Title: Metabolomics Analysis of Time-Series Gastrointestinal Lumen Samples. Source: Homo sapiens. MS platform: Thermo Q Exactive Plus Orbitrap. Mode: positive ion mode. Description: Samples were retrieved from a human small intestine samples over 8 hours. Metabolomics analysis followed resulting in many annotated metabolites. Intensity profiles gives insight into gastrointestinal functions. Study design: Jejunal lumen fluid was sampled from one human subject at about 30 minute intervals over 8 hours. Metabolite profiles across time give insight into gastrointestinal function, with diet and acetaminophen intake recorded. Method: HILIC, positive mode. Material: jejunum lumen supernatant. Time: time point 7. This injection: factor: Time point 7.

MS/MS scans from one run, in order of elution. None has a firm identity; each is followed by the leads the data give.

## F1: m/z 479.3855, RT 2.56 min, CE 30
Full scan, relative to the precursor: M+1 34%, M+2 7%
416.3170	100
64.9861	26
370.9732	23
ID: Ion C28H51N2O4+, likely [M+NH4]+ of C28H47NO4; structure open. This scan alone may not settle the call.
Assigned peaks: 64.9861 HO4+ | 416.3170 C26H42NO3+ loss of C2H9NO
Possible structures for C28H47NO4 [M+NH4]+ (probability): gamma-aminobutyrolithocholic acid, CC(CCC(=O)NCCCC(=O)O)C1CCC2C3CCC4CC(O)CCC4(C)C3CCC12C (10%) | CCOC1CCC2(C)C(CCC3C2CCC2(C)C(C(C)CCC(=O)NCC(=O)O)CCC32)C1 (in silico) (4%) | Glycolithocholic acid ethyl ester, CCOC(=O)CNC(=O)CCC(C)C1CCC2C3CCC4CC(O)CCC4(C)C3CCC12C (3%) | none of these (83%)

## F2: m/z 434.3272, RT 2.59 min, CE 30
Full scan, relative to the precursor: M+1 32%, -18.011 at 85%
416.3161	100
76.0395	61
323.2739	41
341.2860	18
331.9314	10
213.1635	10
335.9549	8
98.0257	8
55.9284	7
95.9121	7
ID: Likely Glycolithocholic acid, CC(CCC(=O)NCC(=O)O)C1CCC2C3CCC4CC(O)CCC4(C)C3CCC12C (C26H43NO4, [M+H]+).
Assigned peaks: 76.0395 C2H6NO2+ | 213.1635 C16H21+ | 323.2739 C24H35+ | 416.3161 C26H42NO3+ loss of H2O
Possible structures for C26H43NO4 [M+H]+ (probability): Glycolithocholic acid, CC(CCC(=O)NCC(=O)O)C1CCC2C3CCC4CC(O)CCC4(C)C3CCC12C (81%) | none of these (19%)

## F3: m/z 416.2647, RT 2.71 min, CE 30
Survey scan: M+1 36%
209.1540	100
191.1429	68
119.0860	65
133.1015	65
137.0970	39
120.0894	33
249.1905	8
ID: Small ions: 133.1015 C10H13+, 119.0860 C9H11+.
